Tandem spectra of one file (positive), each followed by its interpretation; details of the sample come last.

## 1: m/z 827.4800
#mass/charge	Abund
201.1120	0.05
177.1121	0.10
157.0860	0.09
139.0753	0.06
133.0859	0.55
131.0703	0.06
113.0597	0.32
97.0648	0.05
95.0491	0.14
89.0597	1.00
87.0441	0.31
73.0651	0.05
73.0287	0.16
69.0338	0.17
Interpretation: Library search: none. No confident formula. By mass alone: 89.0597 C4H9O2+, 87.0441 C4H7O2+, 73.0287 C3H5O2+. RT 2.1 min.

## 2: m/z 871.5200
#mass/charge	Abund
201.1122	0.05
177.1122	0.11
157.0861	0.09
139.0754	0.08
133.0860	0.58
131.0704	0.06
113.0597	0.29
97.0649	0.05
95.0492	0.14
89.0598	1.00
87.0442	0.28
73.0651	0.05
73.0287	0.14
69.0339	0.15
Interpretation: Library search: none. No confident formula. By mass alone: 89.0598 C4H9O2+, 87.0442 C4H7O2+, 73.0287 C3H5O2+. RT 2.1 min.

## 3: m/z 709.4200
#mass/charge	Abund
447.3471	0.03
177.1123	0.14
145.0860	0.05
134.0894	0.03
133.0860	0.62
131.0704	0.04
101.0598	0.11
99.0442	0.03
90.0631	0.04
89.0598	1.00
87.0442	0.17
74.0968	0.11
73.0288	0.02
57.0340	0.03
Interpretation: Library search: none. No confident formula. By mass alone: 89.0598 C4H9O2+, 87.0442 C4H7O2+, 74.0968 C4H12N+. RT 2.1 min.

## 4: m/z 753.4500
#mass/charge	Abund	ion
447.3468	0.03
177.1123	0.13
145.0860	0.06	C7H13O3+
134.0893	0.04
133.0860	0.63
131.0704	0.04	C6H11O3+
113.0598	0.04
101.0598	0.10	C5H9O2+
90.0631	0.03
89.0598	1.00	C4H9O2+
87.0442	0.19	C4H7O2+
74.0967	0.10
73.0288	0.03
59.0496	0.03
Interpretation: Tentative composition C33H69O18+. (p = 0.58). RT 2.2 min.

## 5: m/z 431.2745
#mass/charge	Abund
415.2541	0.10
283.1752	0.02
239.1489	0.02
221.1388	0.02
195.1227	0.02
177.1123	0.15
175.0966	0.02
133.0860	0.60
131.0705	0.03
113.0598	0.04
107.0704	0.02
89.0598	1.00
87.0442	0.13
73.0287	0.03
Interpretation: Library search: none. Formula candidates: C21H39N2O7+ 0.21. By mass alone: 89.0598 C4H9O2+, 87.0442 C4H7O2+. RT 2.2 min.

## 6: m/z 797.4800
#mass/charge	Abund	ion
177.1123	0.14
175.0967	0.03
145.0861	0.05	C7H13O3+
134.0894	0.03
133.0860	0.61
131.0704	0.06	C6H11O3+
113.0598	0.06	C6H9O2+
101.0598	0.08	C5H9O2+
90.0631	0.03
89.0598	1.00	C4H9O2+
87.0442	0.22	C4H7O2+
74.0968	0.06
73.0288	0.04	C3H5O2+
59.0497	0.04
Interpretation: Tentative composition C35H73O19+. (p = 0.69). RT 2.2 min.

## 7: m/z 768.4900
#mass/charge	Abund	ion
447.3470	0.02
221.1386	0.01
177.1122	0.10
175.0965	0.03
134.0893	0.04
133.0859	0.52
131.0703	0.05	C6H11O3+
117.0910	0.02
90.0631	0.05
89.0598	1.00	C4H9O2+
88.0475	0.01
87.0442	0.21	C4H7O2+
73.0651	0.03
73.0287	0.01
Interpretation: Ion C34H74NO17+, likely [M+NH4]+ of C34H70O17; structure open. Class: Organooxygen compounds. (p = 0.83). RT 2.2 min.
Ranked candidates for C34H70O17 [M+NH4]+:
- 14% CCOCCOCCOCCOCCOCCOCCOCCOCCOCCOCCOCCOCCOCCOCCOCCOCCO (in silico)
- 86% none of these

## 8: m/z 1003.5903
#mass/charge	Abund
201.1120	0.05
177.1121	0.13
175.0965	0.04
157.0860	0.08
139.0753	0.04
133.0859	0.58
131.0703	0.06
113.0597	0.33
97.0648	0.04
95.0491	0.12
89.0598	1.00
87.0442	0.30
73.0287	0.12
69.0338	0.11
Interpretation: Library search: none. No confident formula. By mass alone: 89.0598 C4H9O2+, 87.0442 C4H7O2+, 73.0287 C3H5O2+. RT 2.3 min.

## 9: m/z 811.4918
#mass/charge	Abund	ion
447.3468	0.02
177.1123	0.11
175.0966	0.03
134.0894	0.02
133.0860	0.50
131.0704	0.06	C6H11O3+
117.0911	0.03
113.0598	0.02
107.0704	0.02
90.0631	0.03
89.0599	1.00	C4H9O2+
87.0443	0.25	C4H7O2+
73.0652	0.03
73.0288	0.02
Interpretation: Tentative composition C36H75O19+. Class: Organooxygen compounds. (p = 0.73). RT 2.3 min.

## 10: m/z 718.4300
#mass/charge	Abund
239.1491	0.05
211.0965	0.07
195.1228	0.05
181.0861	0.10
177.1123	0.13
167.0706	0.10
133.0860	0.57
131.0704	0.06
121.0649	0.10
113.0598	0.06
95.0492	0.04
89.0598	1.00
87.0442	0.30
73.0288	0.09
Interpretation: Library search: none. Formula candidates: C36H65NO11P+ 0.29. By mass alone: 89.0598 C4H9O2+, 87.0442 C4H7O2+, 73.0288 C3H5O2+. RT 2.4 min.

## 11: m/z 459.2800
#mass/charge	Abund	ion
447.3478	0.02
177.1123	0.10
175.0965	0.01
134.0894	0.03
133.0860	0.50
131.0704	0.03
113.0598	0.04	C6H9O2+
107.0704	0.02
90.0631	0.04
89.0598	1.00	C4H9O2+ (piece *CCOCCO)
87.0442	0.13	C4H7O2+
73.0651	0.02
73.0288	0.04	C3H5O2+
69.0339	0.02
Interpretation: [M+H]+ of C20H42O11, probably decaethylene glycol, OCCOCCOCCOCCOCCOCCOCCOCCOCCOCCO. Class: Organooxygen compounds. (p = 0.77). RT 2.4 min.
Ranked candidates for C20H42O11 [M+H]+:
- 77% decaethylene glycol, OCCOCCOCCOCCOCCOCCOCCOCCOCCOCCO
- 23% none of these

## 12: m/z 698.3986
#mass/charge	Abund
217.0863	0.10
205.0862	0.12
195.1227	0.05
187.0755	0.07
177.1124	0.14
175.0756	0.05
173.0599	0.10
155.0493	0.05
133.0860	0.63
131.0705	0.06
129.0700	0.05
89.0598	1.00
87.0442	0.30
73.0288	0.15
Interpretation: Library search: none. Formula candidates: C32H60NO15+ 0.14. By mass alone: 129.0700 C10H9+, 89.0598 C4H9O2+, 87.0442 C4H7O2+, 73.0288 C3H5O2+. RT 2.5 min.

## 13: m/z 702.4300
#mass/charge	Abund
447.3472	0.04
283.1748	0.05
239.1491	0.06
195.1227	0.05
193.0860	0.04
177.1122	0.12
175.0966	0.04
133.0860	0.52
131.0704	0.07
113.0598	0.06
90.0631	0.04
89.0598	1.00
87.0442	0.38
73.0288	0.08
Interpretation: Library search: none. No confident formula. By mass alone: 89.0598 C4H9O2+, 87.0442 C4H7O2+, 73.0288 C3H5O2+. RT 2.5 min.

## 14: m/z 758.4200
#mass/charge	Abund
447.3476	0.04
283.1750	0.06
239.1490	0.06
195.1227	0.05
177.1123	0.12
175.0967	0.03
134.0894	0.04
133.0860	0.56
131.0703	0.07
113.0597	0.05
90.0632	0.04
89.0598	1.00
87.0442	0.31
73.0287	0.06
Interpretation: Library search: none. No confident formula. By mass alone: 89.0598 C4H9O2+, 87.0442 C4H7O2+, 73.0287 C3H5O2+. RT 2.6 min.

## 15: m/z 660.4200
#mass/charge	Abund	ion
239.1495	0.05	C10H23O6+
211.1330	0.08	C12H19O3+
195.1227	0.05	C8H19O5+
195.1019	0.12	C11H15O3+
181.0497	0.12	C9H9O4+
177.1124	0.14
169.0862	0.06	C9H13O3+
151.0755	0.13	C9H11O2+
133.0860	0.58
133.0652	0.05	C9H9O+
131.0703	0.06	C6H11O3+
89.0598	1.00	C4H9O2+
87.0442	0.31	C4H7O2+
73.0287	0.08	C3H5O2+
Interpretation: Tentative composition C30H62NO14+. This spectrum alone may not be enough to confirm it. (p = 0.78). RT 2.6 min.

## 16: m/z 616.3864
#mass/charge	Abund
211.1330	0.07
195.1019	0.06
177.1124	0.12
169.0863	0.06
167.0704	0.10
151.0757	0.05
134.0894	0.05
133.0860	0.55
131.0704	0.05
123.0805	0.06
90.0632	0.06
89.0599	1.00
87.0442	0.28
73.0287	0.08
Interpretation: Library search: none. Formula candidates: C35H54NO8+ 0.21. By mass alone: 89.0599 C4H9O2+, 87.0442 C4H7O2+, 73.0287 C3H5O2+. RT 2.6 min.

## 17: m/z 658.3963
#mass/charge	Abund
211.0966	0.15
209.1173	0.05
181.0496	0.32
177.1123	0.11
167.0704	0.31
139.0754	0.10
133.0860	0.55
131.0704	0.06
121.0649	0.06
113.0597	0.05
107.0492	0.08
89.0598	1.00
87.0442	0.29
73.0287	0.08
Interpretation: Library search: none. Formula candidates: C37H56NO9+ 0.10. By mass alone: 89.0598 C4H9O2+, 87.0442 C4H7O2+, 73.0287 C3H5O2+. RT 2.6 min.

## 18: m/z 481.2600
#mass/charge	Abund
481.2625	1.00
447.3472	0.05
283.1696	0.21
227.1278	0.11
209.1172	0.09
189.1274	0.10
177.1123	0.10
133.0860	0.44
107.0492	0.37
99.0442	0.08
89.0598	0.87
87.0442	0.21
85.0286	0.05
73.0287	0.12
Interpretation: [M+NH4]+ of C25H34O8; a weak lead is OCC1OC(OC(CCCCc2ccc(O)cc2)CCc2ccc(O)cc2)C(O)C(O)C1O or something close to it. The selected precursor is its M+1 isotope peak. (p = 0.57). RT 2.6 min.

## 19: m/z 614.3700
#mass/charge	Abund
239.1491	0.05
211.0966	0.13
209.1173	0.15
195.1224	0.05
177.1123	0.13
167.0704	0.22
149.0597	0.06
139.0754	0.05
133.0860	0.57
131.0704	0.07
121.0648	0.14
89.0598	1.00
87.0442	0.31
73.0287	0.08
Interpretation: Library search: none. Formula candidates: C35H52NO8+ 0.18. By mass alone: 89.0598 C4H9O2+, 87.0442 C4H7O2+, 73.0287 C3H5O2+. RT 2.6 min.

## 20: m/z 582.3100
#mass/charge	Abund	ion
239.1492	0.04	C10H23O6+
219.1228	0.05	C10H19O5+
205.0862	0.05	C12H13O3+
177.1122	0.09
175.0965	0.15	C8H15O4+
175.0755	0.05	C11H11O2+
134.0893	0.04
133.0860	0.40
131.0704	0.19	C6H11O3+
113.0597	0.06	C6H9O2+
90.0631	0.05
89.0598	0.75	C4H9O2+
87.0442	1.00	C4H7O2+
73.0287	0.07	C3H5O2+
Interpretation: Tentative composition C26H48NO13+. (p = 0.57). RT 2.6 min.

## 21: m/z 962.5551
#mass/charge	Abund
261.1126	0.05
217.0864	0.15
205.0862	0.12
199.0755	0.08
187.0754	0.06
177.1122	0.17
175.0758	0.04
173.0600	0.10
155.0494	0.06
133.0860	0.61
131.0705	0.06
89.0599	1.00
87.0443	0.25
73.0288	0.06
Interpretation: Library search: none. No confident formula. By mass alone: 89.0599 C4H9O2+, 87.0443 C4H7O2+, 73.0288 C3H5O2+. RT 2.7 min.

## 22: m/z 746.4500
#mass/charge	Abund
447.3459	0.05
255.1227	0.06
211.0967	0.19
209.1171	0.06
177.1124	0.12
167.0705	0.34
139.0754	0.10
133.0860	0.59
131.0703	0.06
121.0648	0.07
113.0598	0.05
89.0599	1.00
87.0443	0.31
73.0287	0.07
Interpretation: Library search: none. No confident formula. By mass alone: 89.0599 C4H9O2+, 87.0443 C4H7O2+, 73.0287 C3H5O2+. RT 2.7 min.

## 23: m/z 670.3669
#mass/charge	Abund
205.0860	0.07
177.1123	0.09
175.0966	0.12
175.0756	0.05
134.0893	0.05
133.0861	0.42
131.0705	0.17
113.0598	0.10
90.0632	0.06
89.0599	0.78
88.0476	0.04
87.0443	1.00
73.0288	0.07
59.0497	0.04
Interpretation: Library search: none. Formula candidates: C30H56NO15+ 0.18. By mass alone: 89.0599 C4H9O2+, 87.0443 C4H7O2+, 73.0288 C3H5O2+. RT 2.7 min.

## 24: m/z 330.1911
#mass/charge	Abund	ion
281.1381	0.30	C15H21O5+
263.1277	0.07	C15H19O4+
209.1175	0.10	C12H17O3+
193.0862	0.10
175.0755	0.30	C11H11O2+
163.0755	0.40	C10H11O2+
157.0651	0.07	C11H9O+
150.0632	0.10
149.0599	1.00	C9H9O2+
133.0861	0.07
131.0856	0.12	C10H11+
131.0493	0.36	C9H7O+
105.0701	0.06	C8H9+
89.0598	0.16	C4H9O2+
Interpretation: Tentative composition C16H28NO6+. (p = 0.57). RT 2.7 min.

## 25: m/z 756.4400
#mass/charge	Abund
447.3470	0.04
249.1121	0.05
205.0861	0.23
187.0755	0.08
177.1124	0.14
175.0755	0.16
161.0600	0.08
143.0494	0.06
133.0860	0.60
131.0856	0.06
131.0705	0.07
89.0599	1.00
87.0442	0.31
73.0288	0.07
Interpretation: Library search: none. Formula candidates: C35H66NO16+ 0.16. By mass alone: 131.0856 C10H11+, 89.0599 C4H9O2+, 87.0442 C4H7O2+, 73.0288 C3H5O2+. RT 2.8 min.

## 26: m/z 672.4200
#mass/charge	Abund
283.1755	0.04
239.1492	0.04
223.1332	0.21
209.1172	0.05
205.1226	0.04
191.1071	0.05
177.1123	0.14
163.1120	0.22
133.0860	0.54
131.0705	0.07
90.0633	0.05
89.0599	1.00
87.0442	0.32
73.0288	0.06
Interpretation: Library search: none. No confident formula. By mass alone: 89.0599 C4H9O2+, 87.0442 C4H7O2+, 73.0288 C3H5O2+. RT 2.8 min.

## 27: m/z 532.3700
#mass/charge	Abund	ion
480.2776	0.06
462.2674	0.18
337.2524	0.09
189.0909	0.05	C12H13O2+
177.1123	0.11
145.1224	0.09	C8H17O2+
133.0860	0.45
126.0220	0.08
101.0963	0.06	C6H13O+
89.0599	1.00	C4H9O2+
87.0443	0.17	C4H7O2+
73.0287	0.05	C3H5O2+
57.0704	0.05	C4H9+
55.0548	0.05	C4H7+
Interpretation: Tentatively CCCCOCCOCCOCCOCCOCCOCCOCCOCCOCCOCCO (C24H50O11, [M+NH4]+). (p = 0.60). RT 2.8 min.
Ranked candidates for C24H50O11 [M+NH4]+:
- 60% CCCCOCCOCCOCCOCCOCCOCCOCCOCCOCCOCCO
- 40% none of these

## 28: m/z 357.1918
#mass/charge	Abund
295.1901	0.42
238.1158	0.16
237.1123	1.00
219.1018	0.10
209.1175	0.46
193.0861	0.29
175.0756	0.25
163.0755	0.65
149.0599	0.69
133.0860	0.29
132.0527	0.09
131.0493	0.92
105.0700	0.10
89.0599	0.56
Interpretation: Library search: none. No confident formula. By mass alone: 105.0700 C8H9+, 89.0599 C4H9O2+. RT 2.8 min.

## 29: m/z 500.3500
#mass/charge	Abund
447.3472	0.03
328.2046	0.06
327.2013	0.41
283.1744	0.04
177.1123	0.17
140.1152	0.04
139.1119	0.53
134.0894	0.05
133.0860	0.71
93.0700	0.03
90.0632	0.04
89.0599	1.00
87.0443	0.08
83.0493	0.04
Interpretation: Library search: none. No confident formula. By mass alone: 89.0599 C4H9O2+, 87.0443 C4H7O2+. RT 2.8 min.

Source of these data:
Species: Homo sapiens
MS platform: Q Exactive
This injection: method: C18 reverse phase, positive ESI, Q Exactive; material: feces; extract: ethanol-water (9:1)
